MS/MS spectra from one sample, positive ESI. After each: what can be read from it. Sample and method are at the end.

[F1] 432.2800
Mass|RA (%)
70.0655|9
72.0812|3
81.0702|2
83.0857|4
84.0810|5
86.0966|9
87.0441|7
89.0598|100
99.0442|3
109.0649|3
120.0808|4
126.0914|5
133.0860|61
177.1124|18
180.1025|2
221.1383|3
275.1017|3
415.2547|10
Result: Likely Nonaethylene glycol, OCCOCCOCCOCCOCCOCCOCCOCCOCCO (C18H38O10, [M+NH4]+). Retention time: 2.7 min.
Fragment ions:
87.0441 C4H7O2+
89.0598 C4H9O2+ (*CCOCCO)
133.0860 C6H13O3+ (*CCOCCOCCO)
177.1124 C8H17O4+ (*CCOCCOCCOCCO)
415.2547 C18H39O10+ (NH3 lost)
Ranked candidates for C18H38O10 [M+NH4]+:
Nonaethylene glycol, OCCOCCOCCOCCOCCOCCOCCOCCOCCO, p=84%
other, p=16%

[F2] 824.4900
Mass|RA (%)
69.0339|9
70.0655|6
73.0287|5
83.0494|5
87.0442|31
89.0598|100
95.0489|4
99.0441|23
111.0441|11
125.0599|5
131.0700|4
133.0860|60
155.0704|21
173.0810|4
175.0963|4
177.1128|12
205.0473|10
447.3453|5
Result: Best ion formula, uncertain: C36H74NO19+. Retention time: 2.7 min.
Fragment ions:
69.0339 C4H5O+
73.0287 C3H5O2+
83.0494 C5H7O+
87.0442 C4H7O2+
89.0598 C4H9O2+
95.0489 C6H7O+
99.0441 C5H7O2+
111.0441 C6H7O2+
125.0599 C7H9O2+
133.0860 C6H13O3+
155.0704 C8H11O3+
173.0810 C8H13O4+
177.1128 C8H17O4+
447.3453 C28H47O4+
Ranked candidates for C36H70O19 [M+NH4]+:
OCCOCCOCCOCCOCCOCCOCCOCCOC1COC2C(OCCOCCOCCOCCOCCOCCOCCO)COC12 (in silico), p=9%
OCCOCCOCCOCCOCCOCCOCCOCCOCCOC1COC2C(OCCOCCOCCOCCOCCOCCO)COC12 (in silico), p=3%
other, p=88%

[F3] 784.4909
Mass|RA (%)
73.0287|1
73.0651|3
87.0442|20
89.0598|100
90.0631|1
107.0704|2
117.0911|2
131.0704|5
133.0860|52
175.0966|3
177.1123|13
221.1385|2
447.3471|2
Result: Likely HO-PEG17-OH, OCCOCCOCCOCCOCCOCCOCCOCCOCCOCCOCCOCCOCCOCCOCCOCCOCCO (C34H70O18, [M+NH4]+). Retention time: 2.7 min.
Fragment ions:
87.0442 C4H7O2+
89.0598 C4H9O2+ (*CCOCCO)
131.0704 C6H11O3+
133.0860 C6H13O3+ (*CCOCCOCCO)
177.1123 C8H17O4+ (*CCOCCOCCOCCO)
Ranked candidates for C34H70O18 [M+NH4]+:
HO-PEG17-OH, OCCOCCOCCOCCOCCOCCOCCOCCOCCOCCOCCOCCOCCOCCOCCOCCOCCO, p=87%
other, p=13%

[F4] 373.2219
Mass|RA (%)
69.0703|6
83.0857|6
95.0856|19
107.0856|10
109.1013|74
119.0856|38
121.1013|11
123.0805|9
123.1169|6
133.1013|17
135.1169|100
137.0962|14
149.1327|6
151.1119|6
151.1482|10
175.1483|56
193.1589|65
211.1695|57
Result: Likely formula C19H32O7 ([M+H]+, ion C19H33O7+). Retention time: 2.7 min.
Fragment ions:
69.0703 C5H9+
83.0857 C6H11+
95.0856 C7H11+
107.0856 C8H11+
109.1013 C8H13+
119.0856 C9H11+
123.0805 C8H11O+
123.1169 C9H15+
133.1013 C10H13+
135.1169 C10H15+
137.0962 C9H13O+
149.1327 C11H17+
151.1119 C10H15O+
151.1482 C11H19+
175.1483 C13H19+
193.1589 C13H21O+
211.1695 C13H23O2+
Ranked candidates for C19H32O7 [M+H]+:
CC1=CC(=O)CC(C)(C)C1CCC(C)OC1OC(CO)C(O)C(O)C1O, p=12%
other, p=88%

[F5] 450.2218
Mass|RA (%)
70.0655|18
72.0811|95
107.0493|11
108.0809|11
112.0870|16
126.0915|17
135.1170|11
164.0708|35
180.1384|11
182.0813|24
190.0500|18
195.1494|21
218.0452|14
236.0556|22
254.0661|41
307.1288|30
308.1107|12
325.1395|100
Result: Likely formula C22H31N3O7 ([M+H]+, ion C22H32N3O7+). Retention time: 2.7 min.
Fragment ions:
70.0655 C4H8N+
72.0811 C4H10N+
107.0493 C7H7O+
108.0809 C7H10N+
112.0870 C5H10N3+
126.0915 C7H12NO+
135.1170 C10H15+
164.0708 C9H10NO2+
180.1384 C11H18NO+
182.0813 C9H12NO3+
190.0500 C10H8NO3+
195.1494 C11H19N2O+
218.0452 C11H8NO4+
236.0556 C11H10NO5+
254.0661 C11H12NO6+
307.1288 C15H19N2O5+
325.1395 C15H21N2O6+

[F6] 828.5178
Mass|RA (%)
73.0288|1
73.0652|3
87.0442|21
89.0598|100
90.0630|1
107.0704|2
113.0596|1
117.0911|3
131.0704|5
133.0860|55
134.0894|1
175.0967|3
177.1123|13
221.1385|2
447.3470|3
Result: Likely OCCOCCOCCOCCOCCOCCOCCOCCOCCOCCOCCOCCOCCOCCOCCOCCOCCOCCO (C36H74O19, [M+NH4]+). Class: Organooxygen compounds. Retention time: 2.7 min.
Fragment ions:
87.0442 C4H7O2+
89.0598 C4H9O2+ (*CCOCCO)
131.0704 C6H11O3+
133.0860 C6H13O3+ (*CCOCCOCCO)
177.1123 C8H17O4+ (*CCOCCOCCOCCO)
Ranked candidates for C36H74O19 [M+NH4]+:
OCCOCCOCCOCCOCCOCCOCCOCCOCCOCCOCCOCCOCCOCCOCCOCCOCCOCCO, p=70%
other, p=30%

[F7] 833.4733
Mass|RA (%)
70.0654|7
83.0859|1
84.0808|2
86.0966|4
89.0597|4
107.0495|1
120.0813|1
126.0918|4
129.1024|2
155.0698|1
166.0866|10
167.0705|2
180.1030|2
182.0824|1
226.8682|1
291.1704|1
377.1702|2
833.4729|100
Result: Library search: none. No formula scored well. Small ions: 126.0918 C7H12NO+, 120.0813 C8H10N+, 89.0597 C4H9O2+, 86.0966 C5H12N+, 84.0808 C5H10N+, 83.0859 C6H11+, 70.0654 C4H8N+. Retention time: 2.7 min.

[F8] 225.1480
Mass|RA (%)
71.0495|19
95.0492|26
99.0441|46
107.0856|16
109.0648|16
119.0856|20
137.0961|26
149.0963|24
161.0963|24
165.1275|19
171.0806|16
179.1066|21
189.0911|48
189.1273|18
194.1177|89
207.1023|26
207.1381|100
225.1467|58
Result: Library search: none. No formula scored well. Losses from the precursor: H2O to 207.1381, 2 H2O to 189.1273, C2H6O to 179.1066, C2H4O2 to 165.1275. Small ions: 119.0856 C9H11+, 107.0856 C8H11+, 71.0495 C4H7O+. Retention time: 2.8 min.

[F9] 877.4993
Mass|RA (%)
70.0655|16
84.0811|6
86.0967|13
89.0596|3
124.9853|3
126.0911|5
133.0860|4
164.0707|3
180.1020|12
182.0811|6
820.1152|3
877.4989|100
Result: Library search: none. No formula scored well. Small ions: 89.0596 C4H9O2+, 86.0967 C5H12N+, 84.0811 C5H10N+, 70.0655 C4H8N+. Retention time: 2.8 min.

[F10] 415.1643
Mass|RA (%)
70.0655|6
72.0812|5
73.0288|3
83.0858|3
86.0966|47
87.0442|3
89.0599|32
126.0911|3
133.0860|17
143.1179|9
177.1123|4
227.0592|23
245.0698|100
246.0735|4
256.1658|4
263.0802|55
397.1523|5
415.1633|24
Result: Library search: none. Candidate ion formulas, none certain: C17H27N4O6S+ (100% of fragment height). Small ions: 89.0599 C4H9O2+, 86.0966 C5H12N+, 70.0655 C4H8N+. Retention time: 2.8 min.

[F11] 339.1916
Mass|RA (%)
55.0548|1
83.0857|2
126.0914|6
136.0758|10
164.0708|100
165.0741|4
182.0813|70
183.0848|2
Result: Likely formula C17H26N2O5 ([M+H]+, ion C17H27N2O5+). This scan alone may not settle the call. Retention time: 2.8 min.
Fragment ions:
126.0914 C7H12NO+
136.0758 C8H10NO+
164.0708 C9H10NO2+
182.0813 C9H12NO3+

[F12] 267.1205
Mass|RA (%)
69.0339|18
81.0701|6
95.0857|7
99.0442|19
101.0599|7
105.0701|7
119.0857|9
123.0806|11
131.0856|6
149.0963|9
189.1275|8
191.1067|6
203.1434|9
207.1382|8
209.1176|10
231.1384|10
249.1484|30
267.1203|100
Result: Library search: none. No formula scored well. Small ions: 131.0856 C10H11+, 105.0701 C8H9+, 95.0857 C7H11+, 81.0701 C6H9+, 69.0339 C4H5O+. Retention time: 2.9 min.

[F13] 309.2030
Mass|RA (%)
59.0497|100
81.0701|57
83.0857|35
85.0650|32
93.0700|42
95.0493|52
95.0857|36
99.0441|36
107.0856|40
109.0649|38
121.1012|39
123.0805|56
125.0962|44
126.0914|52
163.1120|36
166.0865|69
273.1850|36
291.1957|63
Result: Best ion formula, uncertain: C18H29O4+. Retention time: 2.9 min.
Fragment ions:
59.0497 C3H7O+
81.0701 C6H9+
83.0857 C6H11+
85.0650 C5H9O+
93.0700 C7H9+
95.0493 C6H7O+
95.0857 C7H11+
99.0441 C5H7O2+
107.0856 C8H11+
109.0649 C7H9O+
123.0805 C8H11O+
125.0962 C8H13O+
163.1120 C11H15O+
273.1850 C18H25O2+ (2 H2O lost)
291.1957 C18H27O3+ (H2O lost)

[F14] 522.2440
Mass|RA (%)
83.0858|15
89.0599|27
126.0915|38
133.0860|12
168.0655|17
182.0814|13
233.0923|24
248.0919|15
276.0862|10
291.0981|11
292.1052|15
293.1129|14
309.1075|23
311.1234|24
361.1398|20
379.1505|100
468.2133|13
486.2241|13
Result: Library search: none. Candidate ion formulas, none certain: C21H42NNaO10P+ (100% of fragment height). Losses from the precursor: 2 H2O to 486.2241, 3 H2O to 468.2133. Small ions: 89.0599 C4H9O2+, 83.0858 C6H11+. Retention time: 2.9 min.

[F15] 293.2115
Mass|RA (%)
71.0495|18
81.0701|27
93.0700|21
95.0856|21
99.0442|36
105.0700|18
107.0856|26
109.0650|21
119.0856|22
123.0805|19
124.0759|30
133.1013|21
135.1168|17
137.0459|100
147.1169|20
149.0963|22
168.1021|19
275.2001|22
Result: Likely formula C18H28O3 ([M+H]+, ion C18H29O3+). Retention time: 2.9 min.
Fragment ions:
71.0495 C4H7O+
81.0701 C6H9+
93.0700 C7H9+
95.0856 C7H11+
99.0442 C5H7O2+
105.0700 C8H9+
107.0856 C8H11+
109.0650 C7H9O+
119.0856 C9H11+
123.0805 C8H11O+
133.1013 C10H13+
135.1168 C10H15+
147.1169 C11H15+
149.0963 C10H13O+
275.2001 C18H27O2+ (H2O lost)

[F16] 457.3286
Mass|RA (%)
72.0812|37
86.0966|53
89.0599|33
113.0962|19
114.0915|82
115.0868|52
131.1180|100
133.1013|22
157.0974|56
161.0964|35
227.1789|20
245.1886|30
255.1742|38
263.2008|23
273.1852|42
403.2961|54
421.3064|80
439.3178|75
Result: Likely formula C24H44N2O6 ([M+H]+, ion C24H45N2O6+). Retention time: 2.9 min.
Fragment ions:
72.0812 C4H10N+
86.0966 C5H12N+
113.0962 C7H13O+
114.0915 C6H12NO+
115.0868 C5H11N2O+
131.1180 C6H15N2O+
133.1013 C10H13+
157.0974 C7H13N2O2+
161.0964 C11H13O+
227.1789 C17H23+
245.1886 C17H25O+
263.2008 C17H27O2+
403.2961 C24H39N2O3+ (3 H2O lost)
421.3064 C24H41N2O4+ (2 H2O lost)
439.3178 C24H43N2O5+ (H2O lost)

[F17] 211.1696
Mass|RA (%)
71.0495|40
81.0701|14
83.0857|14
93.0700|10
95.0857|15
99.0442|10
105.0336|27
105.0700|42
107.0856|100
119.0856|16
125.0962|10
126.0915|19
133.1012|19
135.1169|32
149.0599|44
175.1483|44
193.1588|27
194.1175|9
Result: Likely formula C13H22O2 ([M+H]+, ion C13H23O2+). Retention time: 2.9 min.
Fragment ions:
71.0495 C4H7O+
81.0701 C6H9+
83.0857 C6H11+
93.0700 C7H9+
95.0857 C7H11+
99.0442 C5H7O2+
105.0700 C8H9+
107.0856 C8H11+
125.0962 C8H13O+ (C5H10O lost)
133.1012 C10H13+ (C3H10O2 lost)
135.1169 C10H15+ (C3H8O2 lost)
175.1483 C13H19+ (2 H2O lost)
193.1588 C13H21O+ (H2O lost)
Ranked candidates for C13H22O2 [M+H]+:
CC(=O)CCC=C(C)CCC(=O)C(C)C (in silico), p=9%
C=C1CCC(O)C(C)(C)C1CCC(C)=O, p=7%
4-(4-hydroxy-2,6,6-trimethylcyclohexen-1-yl)butan-2-one, CC(=O)CCC1=C(C)CC(O)CC1(C)C, p=4%
other, p=80%

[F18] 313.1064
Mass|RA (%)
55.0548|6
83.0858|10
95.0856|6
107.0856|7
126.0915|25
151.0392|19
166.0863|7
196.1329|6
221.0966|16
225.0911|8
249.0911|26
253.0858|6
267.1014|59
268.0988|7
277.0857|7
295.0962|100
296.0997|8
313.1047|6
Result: Likely formula C18H16O5 ([M+H]+, ion C18H17O5+). This scan alone may not settle the call. Retention time: 2.9 min.
Fragment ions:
55.0548 C4H7+
83.0858 C6H11+
95.0856 C7H11+
107.0856 C8H11+
151.0392 C8H7O3+
221.0966 C16H13O+ (C2H4O4 lost)
225.0911 C15H13O2+ (C3H4O3 lost)
249.0911 C17H13O2+ (CH2O2 + H2O lost)
253.0858 C16H13O3+ (C2H4O2 lost)
267.1014 C17H15O3+ (CH2O2 lost)
277.0857 C18H13O3+ (2 H2O lost)
295.0962 C18H15O4+ (H2O lost)
313.1047 C18H17O5+ (precursor)

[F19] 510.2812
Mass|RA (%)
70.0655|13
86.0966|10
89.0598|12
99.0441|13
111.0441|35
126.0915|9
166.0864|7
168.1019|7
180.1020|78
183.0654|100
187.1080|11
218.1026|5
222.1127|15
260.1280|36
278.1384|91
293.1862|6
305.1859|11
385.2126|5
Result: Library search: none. Candidate ion formulas, none certain: C23H45NO9P+ (96% of fragment height). Small ions: 89.0598 C4H9O2+, 86.0966 C5H12N+, 70.0655 C4H8N+. Retention time: 3.0 min.

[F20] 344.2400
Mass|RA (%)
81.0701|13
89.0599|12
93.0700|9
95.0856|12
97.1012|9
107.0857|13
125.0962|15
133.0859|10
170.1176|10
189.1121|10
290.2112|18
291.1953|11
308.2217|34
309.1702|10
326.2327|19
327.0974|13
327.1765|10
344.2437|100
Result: Best ion formula, uncertain: C18H34NO5+. Retention time: 3.0 min.
Fragment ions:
81.0701 C6H9+
93.0700 C7H9+
95.0856 C7H11+
97.1012 C7H13+
107.0857 C8H11+
125.0962 C8H13O+
170.1176 C9H16NO2+
189.1121 C9H17O4+
290.2112 C18H28NO2+ (3 H2O lost)
291.1953 C18H27O3+ (2 H2O + NH3 lost)
308.2217 C18H30NO3+ (2 H2O lost)
326.2327 C18H32NO4+ (H2O lost)
344.2437 C18H34NO5+ (precursor)

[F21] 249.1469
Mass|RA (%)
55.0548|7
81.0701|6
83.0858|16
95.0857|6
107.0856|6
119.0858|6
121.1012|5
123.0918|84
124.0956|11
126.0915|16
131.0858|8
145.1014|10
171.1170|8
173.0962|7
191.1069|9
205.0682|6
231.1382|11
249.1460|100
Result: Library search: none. No formula scored well. Small ions: 171.1170 C13H15+, 145.1014 C11H13+, 131.0858 C10H11+, 119.0858 C9H11+, 107.0856 C8H11+, 95.0857 C7H11+, 83.0858 C6H11+, 81.0701 C6H9+, 55.0548 C4H7+. Retention time: 3.0 min.

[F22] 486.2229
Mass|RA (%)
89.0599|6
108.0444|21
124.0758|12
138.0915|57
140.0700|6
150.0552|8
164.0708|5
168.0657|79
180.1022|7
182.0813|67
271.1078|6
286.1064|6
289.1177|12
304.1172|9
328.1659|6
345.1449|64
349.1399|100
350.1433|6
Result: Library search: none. Candidate ion formulas, none certain: C23H37NO8P+ (100% of fragment height). Small ions: 89.0599 C4H9O2+. Retention time: 3.0 min.

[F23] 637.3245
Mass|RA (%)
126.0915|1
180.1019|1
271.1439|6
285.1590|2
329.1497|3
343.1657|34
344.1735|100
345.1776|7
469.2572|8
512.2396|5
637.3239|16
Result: Best ion formula, uncertain: C34H45N4O8+. This ion alone may not settle the call. Retention time: 3.0 min.
Fragment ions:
271.1439 C16H19N2O2+
343.1657 C19H23N2O4+
344.1735 C19H24N2O4+•
512.2396 C27H34N3O7+
637.3239 C34H45N4O8+ (precursor)

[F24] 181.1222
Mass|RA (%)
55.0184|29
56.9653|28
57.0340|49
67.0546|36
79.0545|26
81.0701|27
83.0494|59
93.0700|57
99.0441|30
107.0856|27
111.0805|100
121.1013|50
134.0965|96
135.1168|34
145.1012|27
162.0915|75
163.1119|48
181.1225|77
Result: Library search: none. No formula scored well. Losses from the precursor: H2O to 163.1119, 2 H2O to 145.1012, CH2O2 to 135.1168. Small ions: 135.1168 C10H15+, 134.0965 C9H12N+, 107.0856 C8H11+, 93.0700 C7H9+, 81.0701 C6H9+, 79.0545 C6H7+, 67.0546 C5H7+, 57.0340 C3H5O+, 55.0184 C3H3O+. Retention time: 3.0 min.

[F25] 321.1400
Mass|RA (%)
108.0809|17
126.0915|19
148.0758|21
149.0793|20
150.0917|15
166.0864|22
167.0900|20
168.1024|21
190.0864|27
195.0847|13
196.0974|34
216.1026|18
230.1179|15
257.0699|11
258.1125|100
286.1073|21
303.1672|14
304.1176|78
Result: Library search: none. No formula scored well. Small ions: 108.0809 C7H10N+. Retention time: 3.0 min.

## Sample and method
Organism or sample type: Homo sapiens
MS platform: Q Exactive
Study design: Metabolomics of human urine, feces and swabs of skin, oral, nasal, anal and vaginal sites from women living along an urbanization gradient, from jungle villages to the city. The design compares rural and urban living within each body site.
Run details: method: C18 positive ESI, Q Exactive; material: feces; clinical group: healthy; extract: ethanol-water (9:1)
Project: Amerindians UrbanizationGradient
Keywords: feces, urine, skin, urban
